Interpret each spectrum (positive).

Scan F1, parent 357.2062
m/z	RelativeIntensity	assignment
93.0709	0.106	C7H9+
95.0866	0.128	C7H11+
105.0704	0.185	C8H9+
107.0842	0.111
109.1025	0.108	C8H13+
119.0870	0.644	C9H11+
121.1015	0.217	C9H13+
125.0979	0.117	C8H13O+
133.1022	0.552	C10H13+
137.0957	0.108	C9H13O+
141.0905	0.101
147.1162	0.284
149.0963	0.092	C10H13O+
149.1331	0.125	C11H17+
157.1033	0.232
159.1169	0.093	C12H15+
161.0965	0.160	C11H13O+
173.1331	0.109	C13H17+
175.1128	0.214	C12H15O+
175.1495	0.558	C13H19+
177.1326	0.125
189.1662	0.347
217.1595	0.344	C15H21O+
218.1616	0.096
235.1702	0.096	C15H23O2+
257.1519	1.000	C15H22NaO2+
258.1546	0.168
275.1608	0.103	C15H24NaO3+
Interpretation: Likely formula C20H30O4 ([M+Na]+, ion C20H30NaO4+). This scan alone may not settle the call. Estimated probability 0.84. Observed at 7.0 min.
Chance of each structure for C20H30O4 [M+Na]+: Crispanone, CC=C(C)C(=O)OC1C=C(C)CCC2(O)C(C(C)C)CC(=O)C12C (15%); Lapidine, CC=C(C)C(=O)OC1CC(C)=CC(=O)C2(C)CCC(O)(C(C)C)C12 (7%); other (78%)

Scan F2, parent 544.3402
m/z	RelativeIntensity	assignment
104.1068	0.306	C5H14NO+
146.9820	0.219	C2H5NaO4P+
339.2922	0.125	C21H39O3+
485.2678	1.000	C23H43NaO7P+
486.2703	0.283
544.3403	0.171	C26H52NNaO7P+ (precursor)
Interpretation: A weak lead: LPC 18:1, C26H52NO7P, [M+Na]+. Estimated probability 0.59. Observed at 7.2 min.

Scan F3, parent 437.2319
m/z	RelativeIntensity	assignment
337.1767	0.849	C20H26NaO3+
337.2771	0.090
338.1839	0.239
339.1893	0.052
355.1922	0.255
356.1931	0.055
393.2394	0.049	C24H34NaO3+
437.2324	1.000	C25H34NaO5+ (precursor)
Interpretation: Tentative composition C25H34NaO5+. Estimated probability 0.66. Observed at 7.3 min.

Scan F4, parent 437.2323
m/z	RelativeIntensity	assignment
98.9854	0.021
293.1895	0.023
316.2016	0.029
337.1790	1.000
337.2727	0.022
338.1820	0.213
339.1892	0.056
355.1920	0.054
393.2431	0.105	C24H34NaO3+
394.2432	0.042
437.2318	0.736	C25H34NaO5+ (precursor)
Interpretation: Tentative composition C25H34NaO5+. Estimated probability 0.66. Observed at 7.4 min.

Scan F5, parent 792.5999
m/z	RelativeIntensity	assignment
184.0745	1.000	C5H15NO4P+
185.0794	0.040
186.0814	0.025
263.2344	0.021
267.2692	0.025
341.3018	0.024
342.3137	0.023
351.2730	0.025
603.5350	0.184	C39H71O4+
604.5420	0.441
605.5415	0.089
606.5534	0.031
789.5269	0.027
792.5913	0.076	C46H83NO7P+ (precursor)
Interpretation: Likely formula C46H82NO7P ([M+H]+, ion C46H83NO7P+). Estimated probability 0.80. Observed at 8.7 min.

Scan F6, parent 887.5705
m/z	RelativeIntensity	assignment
184.0756	0.025
203.1794	0.060
204.1843	0.036
267.2684	0.038
283.0191	0.390	C6H13NaO9P+
284.0250	0.027
341.3054	0.345	C21H41O3+
342.3109	0.115
395.3229	0.025
603.5363	0.074
604.5426	0.021
625.5305	0.028
627.4240	0.029
627.5363	1.000
628.5386	0.445
629.5427	0.119
630.5437	0.023
885.5507	0.118
887.5692	0.029	C45H85NaO13P+ (precursor)
Interpretation: Likely formula C45H85O13P ([M+Na]+, ion C45H85NaO13P+). This scan alone may not settle the call. Estimated probability 0.91. Observed at 9.5 min.

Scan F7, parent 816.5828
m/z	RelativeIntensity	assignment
86.0972	0.113	C5H12N+
146.9814	0.345	C2H5NaO4P+
184.0741	1.000
185.0774	0.071
262.0588	0.042
279.2665	0.041
611.5383	0.124
612.5455	0.045
627.5372	0.055
628.5399	0.129
629.5439	0.120
633.5212	0.236
634.5308	0.113
755.5105	0.048
757.5164	0.873	C43H75NaO7P+
758.5189	0.464
759.5215	0.090
814.5037	0.046
814.5951	0.061
816.5920	0.775	C46H84NNaO7P+ (precursor)
Interpretation: Tentative composition C46H84NNaO7P+. This scan alone may not settle the call. Estimated probability 0.65. Observed at 9.6 min.

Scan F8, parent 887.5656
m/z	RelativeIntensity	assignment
111.1192	0.020
123.1169	0.033
146.9843	0.021
184.0748	0.075
203.1815	0.054	C15H23+
245.2264	0.024
267.2686	0.050	C18H35O+
269.2276	0.029
271.2482	0.022
283.0200	0.921	C8H12O9P+
284.0244	0.055
305.9827	0.068
306.9778	0.020
322.0168	0.032
341.3081	0.351	C21H41O3+
342.3081	0.070
361.2773	0.030
395.3202	0.036
603.5400	0.171	C39H71O4+
604.5457	0.068
605.5419	0.021
625.5266	0.031
626.5331	0.020
627.5365	1.000	C41H71O4+
628.5418	0.428
629.5464	0.100
885.5491	0.252
887.5627	0.032	C47H84O13P+ (precursor)
Interpretation: Tentative composition C47H84O13P+. Estimated probability 0.67. Observed at 9.7 min.

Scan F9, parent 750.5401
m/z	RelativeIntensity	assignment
120.9670	0.134
145.9985	0.053
164.0081	0.326
184.0741	1.000	C5H15NO4P+
185.0777	0.190
203.1805	0.064	C15H23+
269.2258	0.077	C20H29+
294.3184	0.073	C20H40N+
307.2987	0.169	C21H39O+
308.3083	0.066
330.2773	0.102
361.2756	0.640	C23H37O3+
362.2800	0.139
365.3067	0.096	C23H41O3+
392.2971	0.089
439.2230	0.074	C23H36O6P+
570.5239	0.100	C38H68NO2+
587.5375	0.069
588.5475	0.071
606.5523	0.062
609.5266	0.094	C41H69O3+
611.5410	0.066	C41H71O3+
613.5574	0.745	C41H73O3+
614.5578	0.165
707.4993	0.364	C41H72O7P+
708.5024	0.116
747.5724	0.092
750.5433	0.415	C43H77NO7P+ (precursor)
Interpretation: The ion is C43H77NO7P+. This scan alone may not settle the call. Estimated probability 0.95. Observed at 9.7 min.

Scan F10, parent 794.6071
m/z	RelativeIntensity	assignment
146.9830	0.054
184.0742	1.000	C5H15NO4P+
185.0776	0.063
587.5457	0.034
609.5287	0.026
655.5667	0.127	C43H75O4+
656.5726	0.048
732.5004	0.021
733.5157	0.123
734.5233	0.065
791.5792	0.022
792.5906	0.145
794.6061	0.107	C46H85NO7P+ (precursor)
Interpretation: Tentative composition C46H85NO7P+. Estimated probability 0.63. Observed at 10.0 min.

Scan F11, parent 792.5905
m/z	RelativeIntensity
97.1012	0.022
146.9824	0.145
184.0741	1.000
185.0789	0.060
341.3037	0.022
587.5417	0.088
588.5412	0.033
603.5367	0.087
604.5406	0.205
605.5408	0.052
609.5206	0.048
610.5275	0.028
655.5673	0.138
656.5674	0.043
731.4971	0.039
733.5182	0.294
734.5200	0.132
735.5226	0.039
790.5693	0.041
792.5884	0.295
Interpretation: Neutral losses: C3H9N to 733.5182. No confident formula. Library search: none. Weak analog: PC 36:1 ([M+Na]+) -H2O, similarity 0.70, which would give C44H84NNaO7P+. Observed at 10.0 min.

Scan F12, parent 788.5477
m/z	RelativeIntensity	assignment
86.0970	0.043	C5H12N+
97.1018	0.027
146.9820	0.254
184.0741	0.758	C5H15NO4P+
185.0759	0.061
263.2394	0.054	C18H31O+
267.2670	0.046	C18H35O+
337.2728	0.044	C21H37O3+
341.3098	0.050
350.2698	0.078	C21H36NO3+
464.3494	0.025
587.5425	0.138	C39H71O3+
588.5411	0.049
603.5370	1.000	C39H71O4+
604.5399	0.460
605.5427	0.076
609.5247	0.098
610.5192	0.025
731.5026	0.065
732.5027	0.025
733.5169	0.487
734.5218	0.147
785.5493	0.037
785.5986	0.030
786.0401	0.024
786.5403	0.395
787.0406	0.442
788.5486	0.025	C42H79NO10P+ (precursor)
Interpretation: Likely formula C42H78NO10P ([M+H]+, ion C42H79NO10P+). Estimated probability 0.96. Observed at 10.1 min.

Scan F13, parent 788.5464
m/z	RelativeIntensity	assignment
86.0977	0.024
95.0859	0.024
125.0014	0.022
146.9834	0.207	C4H4O4P+
184.0740	0.797	C5H15NO4P+
185.0783	0.063
263.2377	0.049	C18H31O+
267.2708	0.069	C18H35O+
337.2769	0.048
341.3089	0.029
350.2704	0.064	C21H36NO3+
354.3015	0.029
464.3477	0.025
490.3712	0.033
587.5392	0.127	C39H71O3+
588.5505	0.071	C35H75NO3P+
603.5368	1.000	C39H71O4+
604.5394	0.538	C35H75NO4P+
605.5430	0.106
609.5258	0.080
610.5239	0.023
731.5012	0.042
733.5158	0.516
734.5215	0.182
785.5349	0.058
786.0360	0.065
786.5414	0.434
787.0449	0.413
Interpretation: Likely formula C42H78NO10P ([M+H]+, ion C42H79NO10P+). Estimated probability 0.98. Observed at 10.1 min.

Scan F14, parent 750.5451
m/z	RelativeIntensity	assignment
86.0974	0.020
120.9668	0.025
124.9979	0.022
146.9817	0.023
164.0088	0.067
184.0737	1.000	C5H15NO4P+
185.0770	0.323
186.0782	0.169
187.0795	0.034
307.3001	0.028
361.2727	0.053	C23H37O3+
365.3080	0.023
391.3256	0.021
439.2279	0.023
613.5569	0.050	C41H73O3+
707.5016	0.114	C41H72O7P+
708.5023	0.041
746.5975	0.028
747.6023	0.089
750.5421	0.086	C43H77NO7P+ (precursor)
Interpretation: Tentative composition C43H77NO7P+. This scan alone may not settle the call. Estimated probability 0.75. Observed at 10.2 min.

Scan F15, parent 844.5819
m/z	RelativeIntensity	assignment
117.0916	0.041	C6H13O2+
146.9841	0.044	C4H4O4P+
157.1214	0.023	C9H17O2+
175.1300	0.027
184.0714	0.031
186.1301	0.023
313.1963	0.026
389.2545	0.025
447.2982	0.043
505.3387	0.075
561.5397	0.028
563.3801	0.074
577.5236	0.052
599.4962	0.028
600.5043	0.021
621.4253	0.031
679.4690	0.045
723.4951	0.059	C41H72O8P+
724.4996	0.027
737.5054	0.025
782.5684	0.060
783.5721	0.067
844.5803	1.000	C49H83NO8P+ (precursor)
Interpretation: Tentative composition C49H83NO8P+. This scan alone may not settle the call. Estimated probability 0.72. Observed at 10.5 min.

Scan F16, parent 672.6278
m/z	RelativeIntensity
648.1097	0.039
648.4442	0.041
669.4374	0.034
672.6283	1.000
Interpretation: The ion is C42H83NNaO3+. This ion alone may not settle the call. Observed at 11.4 min.

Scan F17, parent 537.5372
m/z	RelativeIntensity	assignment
281.2955	0.163	C18H37N2+
282.2800	1.000	C18H36NO+
283.2823	0.199
299.3064	0.217	C18H39N2O+
300.3086	0.047
537.5420	0.024	C34H69N2O2+ (precursor)
Interpretation: Tentatively N-[2-(hexadecanoylamino)ethyl]hexadecanamide, CCCCCCCCCCCCCCCC(=O)NCCNC(=O)CCCCCCCCCCCCCCC or a related isomer (C34H68N2O2, [M+H]+). Estimated probability 0.68. Observed at 12.0 min.
Chance of each structure for C34H68N2O2 [M+H]+: N-[2-(hexadecanoylamino)ethyl]hexadecanamide, CCCCCCCCCCCCCCCC(=O)NCCNC(=O)CCCCCCCCCCCCCCC (68%); other (32%)

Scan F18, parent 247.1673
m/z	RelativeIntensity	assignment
107.0630	0.073
124.0873	1.000	C6H10N3+
125.0955	0.053
148.0884	0.296	C8H10N3+
165.1120	0.132
Interpretation: Tentative composition C12H19N6+. Estimated probability 0.74. Observed at 13.1 min.

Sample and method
Source given for the study: food metagenome
MS platform: maXis
Material: Hummus
Setting: solid material, frozen
Method: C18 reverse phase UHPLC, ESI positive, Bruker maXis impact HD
Food category: food_source_plant
Extract: ethanol-water (19:1)
Project: GFOP - Food - Beverage - Data set 1
Accession: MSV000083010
